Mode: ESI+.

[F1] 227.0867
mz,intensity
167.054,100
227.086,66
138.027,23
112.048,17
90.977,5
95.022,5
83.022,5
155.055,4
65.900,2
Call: Reads as siloxane background ion. Elutes at 0.3 min.

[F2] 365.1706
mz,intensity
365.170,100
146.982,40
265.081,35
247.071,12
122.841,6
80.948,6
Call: [M+Na]+ of C14H31O7P; best candidate, uncertain: bis(2-butoxyethyl) 2-hydroxyethyl phosphate, CCCCOCCOP(=O)(OCCO)OCCOCCCC. A better scan would help confirm this. Elutes at 4.7 min.
Ranked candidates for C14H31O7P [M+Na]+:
- bis(2-butoxyethyl) 2-hydroxyethyl phosphate, CCCCOCCOP(=O)(OCCO)OCCOCCCC, p=0.52
- not listed, p=0.48
Peak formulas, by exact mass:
- 365.170 = C14H31NaO7P+ precursor
- 265.081 = C8H19NaO6P+ (loss of C6H12O)
- 247.071 = C8H17NaO5P+ (loss of C6H14O2)
- 146.982 = C2H5NaO4P+

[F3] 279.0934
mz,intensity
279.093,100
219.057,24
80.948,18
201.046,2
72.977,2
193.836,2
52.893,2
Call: Best ion formula, uncertain: C18H16OP+. Elutes at 4.8 min.

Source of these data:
Instrument: Q Exactive
Preparation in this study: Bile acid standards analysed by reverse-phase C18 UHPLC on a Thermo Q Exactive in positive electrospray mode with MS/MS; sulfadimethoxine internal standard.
Sample metadata: material: cholic acid conjugated with Ile; run type: standard
Data set: ONR Primary Bile acids
Repository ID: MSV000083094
